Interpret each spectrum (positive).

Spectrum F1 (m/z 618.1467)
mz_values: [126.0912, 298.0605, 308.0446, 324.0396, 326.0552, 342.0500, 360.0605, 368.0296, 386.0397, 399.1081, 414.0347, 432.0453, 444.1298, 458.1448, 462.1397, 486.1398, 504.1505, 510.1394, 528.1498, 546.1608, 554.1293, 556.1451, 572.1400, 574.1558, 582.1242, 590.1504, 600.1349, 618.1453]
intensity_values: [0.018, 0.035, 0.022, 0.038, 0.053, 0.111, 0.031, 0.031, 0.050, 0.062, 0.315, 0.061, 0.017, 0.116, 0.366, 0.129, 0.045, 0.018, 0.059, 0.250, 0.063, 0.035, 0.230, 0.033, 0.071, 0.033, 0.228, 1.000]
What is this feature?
Tentative formulas, best first: C20H34N3O15P2+ (100% of fragment height). Top candidate: [M+H]+ of C20H33N3O15P2. Under C20H34N3O15P2+: fragment formulas: 572.1400 C19H32N3O13P2+, 546.1608 C18H34N3O12P2+, 462.1397 C14H30N3O10P2+, 414.0347 C12H18NO11P2+. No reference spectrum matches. RT 3.2 min.

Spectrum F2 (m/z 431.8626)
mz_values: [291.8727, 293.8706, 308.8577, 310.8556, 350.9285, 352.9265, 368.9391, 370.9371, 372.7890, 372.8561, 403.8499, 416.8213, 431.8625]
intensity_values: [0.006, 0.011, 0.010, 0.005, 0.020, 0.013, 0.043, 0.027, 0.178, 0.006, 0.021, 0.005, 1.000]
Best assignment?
Likely inorganic or metal-containing ion. Estimated probability 0.80. RT 3.9 min.

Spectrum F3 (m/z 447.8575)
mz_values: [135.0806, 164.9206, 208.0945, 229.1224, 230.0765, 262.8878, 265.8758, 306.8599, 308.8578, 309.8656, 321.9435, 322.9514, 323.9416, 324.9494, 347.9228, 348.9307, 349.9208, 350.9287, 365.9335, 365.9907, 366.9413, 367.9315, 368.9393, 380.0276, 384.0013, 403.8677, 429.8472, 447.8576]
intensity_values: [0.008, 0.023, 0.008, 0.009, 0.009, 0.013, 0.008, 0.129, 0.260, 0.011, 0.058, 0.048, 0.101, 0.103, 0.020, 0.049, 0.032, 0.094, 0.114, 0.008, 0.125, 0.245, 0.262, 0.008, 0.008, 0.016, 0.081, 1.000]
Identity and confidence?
Likely inorganic or metal-containing ion. Estimated probability 0.80. RT 4.0 min.

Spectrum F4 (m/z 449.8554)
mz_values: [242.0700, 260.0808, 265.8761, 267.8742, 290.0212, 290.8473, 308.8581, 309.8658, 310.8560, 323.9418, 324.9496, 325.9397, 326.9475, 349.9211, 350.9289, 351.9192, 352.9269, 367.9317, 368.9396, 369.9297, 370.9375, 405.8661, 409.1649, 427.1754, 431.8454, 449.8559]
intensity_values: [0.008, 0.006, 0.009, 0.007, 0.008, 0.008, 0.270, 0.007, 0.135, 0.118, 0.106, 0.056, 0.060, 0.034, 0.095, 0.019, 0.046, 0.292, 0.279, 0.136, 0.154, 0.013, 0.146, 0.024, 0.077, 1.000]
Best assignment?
Likely inorganic or metal-containing ion. Estimated probability 0.80. RT 4.1 min.

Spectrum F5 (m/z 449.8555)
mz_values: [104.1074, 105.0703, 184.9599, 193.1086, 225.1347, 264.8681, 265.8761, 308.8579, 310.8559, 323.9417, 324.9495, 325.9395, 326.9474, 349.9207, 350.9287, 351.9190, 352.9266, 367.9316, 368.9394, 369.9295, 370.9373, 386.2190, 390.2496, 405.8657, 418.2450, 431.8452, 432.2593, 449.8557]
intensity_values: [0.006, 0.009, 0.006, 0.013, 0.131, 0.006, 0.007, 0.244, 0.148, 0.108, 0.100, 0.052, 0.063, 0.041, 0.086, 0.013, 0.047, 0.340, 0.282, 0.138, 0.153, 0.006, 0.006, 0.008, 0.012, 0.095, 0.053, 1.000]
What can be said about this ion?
Likely inorganic or metal-containing ion. Estimated probability 0.80. RT 4.5 min.

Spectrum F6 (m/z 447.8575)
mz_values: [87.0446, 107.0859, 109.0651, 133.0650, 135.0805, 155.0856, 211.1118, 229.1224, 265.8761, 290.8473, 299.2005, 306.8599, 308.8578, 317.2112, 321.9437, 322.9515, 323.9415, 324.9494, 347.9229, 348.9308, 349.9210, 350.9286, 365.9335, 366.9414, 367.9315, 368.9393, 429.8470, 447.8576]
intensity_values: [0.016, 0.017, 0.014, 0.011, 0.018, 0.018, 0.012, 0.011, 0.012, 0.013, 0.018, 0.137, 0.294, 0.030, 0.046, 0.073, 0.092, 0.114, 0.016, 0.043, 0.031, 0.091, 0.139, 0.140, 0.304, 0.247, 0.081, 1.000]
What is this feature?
Likely inorganic or metal-containing ion. Estimated probability 0.80. RT 4.5 min.

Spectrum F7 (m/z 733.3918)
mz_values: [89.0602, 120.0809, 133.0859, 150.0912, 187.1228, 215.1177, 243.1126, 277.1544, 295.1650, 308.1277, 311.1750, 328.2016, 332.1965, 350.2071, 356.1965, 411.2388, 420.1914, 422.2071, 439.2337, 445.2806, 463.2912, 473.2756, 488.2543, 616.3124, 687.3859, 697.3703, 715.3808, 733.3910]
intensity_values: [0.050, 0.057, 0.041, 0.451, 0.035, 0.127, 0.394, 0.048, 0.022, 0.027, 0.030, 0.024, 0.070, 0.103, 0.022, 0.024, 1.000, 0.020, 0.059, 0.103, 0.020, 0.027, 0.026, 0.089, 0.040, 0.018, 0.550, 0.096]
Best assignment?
Precursor loses H2O to 715.3808. Low-mass fragments fit 150.0912 C9H12NO+, 120.0809 C8H10N+. No confident formula. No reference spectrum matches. RT 8.4 min.

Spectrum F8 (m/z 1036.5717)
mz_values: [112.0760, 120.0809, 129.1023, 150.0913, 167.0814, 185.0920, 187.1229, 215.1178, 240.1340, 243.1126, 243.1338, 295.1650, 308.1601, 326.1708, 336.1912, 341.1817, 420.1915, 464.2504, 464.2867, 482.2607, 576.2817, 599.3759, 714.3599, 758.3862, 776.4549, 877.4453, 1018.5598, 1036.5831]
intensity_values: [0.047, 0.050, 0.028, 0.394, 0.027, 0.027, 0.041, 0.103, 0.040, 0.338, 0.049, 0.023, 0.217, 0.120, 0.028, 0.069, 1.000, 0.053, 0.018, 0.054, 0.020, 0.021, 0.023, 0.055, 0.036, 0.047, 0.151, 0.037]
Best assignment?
Precursor loses H2O to 1018.5598. Low-mass fragments fit 150.0913 C9H12NO+, 120.0809 C8H10N+. No confident formula. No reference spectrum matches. RT 9.3 min.

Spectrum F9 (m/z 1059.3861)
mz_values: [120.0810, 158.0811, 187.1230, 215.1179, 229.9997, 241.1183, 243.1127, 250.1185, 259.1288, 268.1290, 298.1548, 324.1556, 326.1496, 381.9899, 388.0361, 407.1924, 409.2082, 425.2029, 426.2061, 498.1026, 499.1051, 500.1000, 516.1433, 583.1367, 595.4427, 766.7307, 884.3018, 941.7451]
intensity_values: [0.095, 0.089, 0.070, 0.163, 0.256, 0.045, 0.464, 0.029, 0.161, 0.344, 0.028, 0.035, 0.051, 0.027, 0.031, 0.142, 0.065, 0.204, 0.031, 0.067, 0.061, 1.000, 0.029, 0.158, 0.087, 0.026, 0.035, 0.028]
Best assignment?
Low-mass fragments fit 158.0811 C7H12NO3+, 120.0810 C8H10N+. No confident formula. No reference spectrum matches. RT 9.4 min.

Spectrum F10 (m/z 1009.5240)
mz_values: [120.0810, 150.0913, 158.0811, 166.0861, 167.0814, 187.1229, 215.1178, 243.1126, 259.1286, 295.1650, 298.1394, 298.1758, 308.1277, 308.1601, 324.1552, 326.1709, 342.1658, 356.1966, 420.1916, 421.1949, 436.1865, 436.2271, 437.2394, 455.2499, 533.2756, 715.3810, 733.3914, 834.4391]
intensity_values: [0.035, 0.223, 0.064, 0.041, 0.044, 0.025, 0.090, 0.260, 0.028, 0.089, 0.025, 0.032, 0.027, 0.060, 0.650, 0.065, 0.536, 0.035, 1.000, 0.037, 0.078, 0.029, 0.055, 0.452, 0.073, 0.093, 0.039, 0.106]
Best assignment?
Low-mass fragments fit 158.0811 C7H12NO3+, 150.0913 C9H12NO+. No confident formula. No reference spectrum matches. RT 9.5 min.

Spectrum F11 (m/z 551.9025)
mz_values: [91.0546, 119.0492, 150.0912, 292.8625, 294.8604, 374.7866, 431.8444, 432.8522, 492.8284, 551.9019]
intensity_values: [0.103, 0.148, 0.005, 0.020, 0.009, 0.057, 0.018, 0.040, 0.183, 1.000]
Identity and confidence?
Precursor loses C3H9N to 492.8284. Low-mass fragments fit 91.0546 C7H7+. Possible markers: 91.0546 (benzyl or tropylium). Tentative formulas, best first: C12H13Cl2KNO15S+ (83% of fragment height). Top candidate: [M+K]+ of C12H13Cl2NO15S. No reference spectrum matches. RT 9.6 min.

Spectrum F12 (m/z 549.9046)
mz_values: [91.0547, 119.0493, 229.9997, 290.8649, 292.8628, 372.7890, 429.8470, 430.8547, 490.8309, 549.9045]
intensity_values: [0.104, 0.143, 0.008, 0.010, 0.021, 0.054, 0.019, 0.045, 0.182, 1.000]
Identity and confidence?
Precursor loses C3H9N to 490.8309. Low-mass fragments fit 91.0547 C7H7+. Possible markers: 91.0547 (benzyl or tropylium). No confident formula. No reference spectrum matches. RT 9.7 min.

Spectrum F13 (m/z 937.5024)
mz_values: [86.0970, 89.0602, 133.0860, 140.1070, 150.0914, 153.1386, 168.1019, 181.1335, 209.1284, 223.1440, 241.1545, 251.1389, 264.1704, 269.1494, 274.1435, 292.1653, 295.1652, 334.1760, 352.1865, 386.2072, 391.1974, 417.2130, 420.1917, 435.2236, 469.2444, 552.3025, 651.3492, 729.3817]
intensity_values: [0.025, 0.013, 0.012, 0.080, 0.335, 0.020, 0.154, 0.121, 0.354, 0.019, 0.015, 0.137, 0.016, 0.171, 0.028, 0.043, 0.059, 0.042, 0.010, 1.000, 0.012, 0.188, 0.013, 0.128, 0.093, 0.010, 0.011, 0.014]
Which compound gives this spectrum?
Fragments: 386.2072 C21H28N3O4+, 269.1494 C13H21N2O4+, 251.1389 C13H19N2O3+, 209.1284 C11H17N2O2+, 168.1019 C9H14NO2+, 150.0914 C9H12NO+. Ion formula probably C47H69N8O12+. Estimated probability 0.66. RT 10.1 min.

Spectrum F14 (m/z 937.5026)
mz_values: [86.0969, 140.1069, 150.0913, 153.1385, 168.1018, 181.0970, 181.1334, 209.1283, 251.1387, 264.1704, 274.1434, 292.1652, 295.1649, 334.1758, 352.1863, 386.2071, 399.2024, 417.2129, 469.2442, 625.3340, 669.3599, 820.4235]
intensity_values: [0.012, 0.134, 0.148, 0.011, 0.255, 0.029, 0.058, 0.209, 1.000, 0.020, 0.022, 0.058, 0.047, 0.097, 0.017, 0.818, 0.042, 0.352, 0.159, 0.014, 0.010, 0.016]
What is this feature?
Main product ions: 386.2071 C21H28N3O4+, 251.1387 C13H19N2O3+. Ion formula probably C47H69N8O12+. Estimated probability 0.66. RT 10.4 min.

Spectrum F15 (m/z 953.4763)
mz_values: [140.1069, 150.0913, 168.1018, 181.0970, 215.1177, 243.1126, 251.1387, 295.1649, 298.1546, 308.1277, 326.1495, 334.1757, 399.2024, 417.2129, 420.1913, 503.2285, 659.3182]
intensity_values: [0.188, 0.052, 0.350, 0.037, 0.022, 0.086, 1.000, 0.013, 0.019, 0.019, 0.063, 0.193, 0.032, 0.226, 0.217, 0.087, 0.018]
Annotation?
Low-mass fragments fit 150.0913 C9H12NO+, 140.1069 C8H14NO+. No confident formula. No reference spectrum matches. RT 10.8 min.

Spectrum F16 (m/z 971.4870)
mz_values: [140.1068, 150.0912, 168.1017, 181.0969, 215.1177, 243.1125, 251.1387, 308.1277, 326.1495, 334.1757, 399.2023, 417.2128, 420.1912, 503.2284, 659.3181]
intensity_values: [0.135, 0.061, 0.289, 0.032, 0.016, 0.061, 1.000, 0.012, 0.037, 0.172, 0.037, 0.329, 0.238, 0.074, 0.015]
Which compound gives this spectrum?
Low-mass fragments fit 150.0912 C9H12NO+, 140.1068 C8H14NO+. No confident formula. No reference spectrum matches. RT 10.8 min.

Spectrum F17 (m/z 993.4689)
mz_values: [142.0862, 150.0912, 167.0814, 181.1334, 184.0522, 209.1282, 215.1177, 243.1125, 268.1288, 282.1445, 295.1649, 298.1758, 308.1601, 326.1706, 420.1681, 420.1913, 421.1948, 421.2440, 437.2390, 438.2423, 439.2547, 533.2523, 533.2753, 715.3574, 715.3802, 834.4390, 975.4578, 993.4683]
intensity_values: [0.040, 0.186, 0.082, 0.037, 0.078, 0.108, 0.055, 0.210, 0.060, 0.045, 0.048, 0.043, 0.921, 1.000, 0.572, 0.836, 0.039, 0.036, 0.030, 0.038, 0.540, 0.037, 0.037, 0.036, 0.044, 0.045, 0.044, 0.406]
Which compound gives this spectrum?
Low-mass fragments fit 167.0814 C8H11N2O2+, 150.0912 C9H12NO+. No confident formula. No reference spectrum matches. RT 10.9 min.

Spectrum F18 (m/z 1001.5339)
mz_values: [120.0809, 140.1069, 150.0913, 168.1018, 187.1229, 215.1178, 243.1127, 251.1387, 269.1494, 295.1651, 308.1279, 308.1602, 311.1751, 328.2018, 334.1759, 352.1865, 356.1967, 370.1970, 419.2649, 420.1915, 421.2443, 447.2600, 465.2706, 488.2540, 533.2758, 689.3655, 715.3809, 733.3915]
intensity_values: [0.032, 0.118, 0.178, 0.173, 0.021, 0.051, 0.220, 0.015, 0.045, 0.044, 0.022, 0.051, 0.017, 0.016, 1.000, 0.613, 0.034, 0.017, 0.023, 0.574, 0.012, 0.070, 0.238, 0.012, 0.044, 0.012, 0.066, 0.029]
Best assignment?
Low-mass fragments fit 150.0913 C9H12NO+, 140.1069 C8H14NO+. No confident formula. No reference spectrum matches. RT 11.0 min.

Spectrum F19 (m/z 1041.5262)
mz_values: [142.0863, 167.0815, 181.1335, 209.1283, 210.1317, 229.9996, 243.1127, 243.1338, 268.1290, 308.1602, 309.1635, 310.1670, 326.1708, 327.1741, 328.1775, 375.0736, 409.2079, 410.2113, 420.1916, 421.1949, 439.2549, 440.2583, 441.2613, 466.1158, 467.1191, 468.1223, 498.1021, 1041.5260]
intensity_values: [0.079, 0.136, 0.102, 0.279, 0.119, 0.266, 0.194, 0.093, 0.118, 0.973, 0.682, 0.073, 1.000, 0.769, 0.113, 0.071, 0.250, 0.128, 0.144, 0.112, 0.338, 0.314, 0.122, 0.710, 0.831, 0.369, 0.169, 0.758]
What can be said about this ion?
Low-mass fragments fit 167.0815 C8H11N2O2+, 142.0863 C7H12NO2+. No confident formula. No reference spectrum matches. RT 11.0 min.

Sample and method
Organism or sample type: Cyanobacteria
Instrument: Q Exactive
Study design: Cyanobacterial crude extract, solid-phase extraction fractions and a purified Rivulariapeptolide were screened by high-resolution MS/MS. The aim was to find and characterise Rivulariapeptolide derivatives. There is no replicated experimental design.
Preparation in this study: Crude extract, SPE fractions and purified compound analysed by UHR-MS/MS on a Q Exactive at 140k resolution.
Method: Q Exactive, 140k resolution
Data set: MS/MS screening of Rivulariapeptolide Extracts
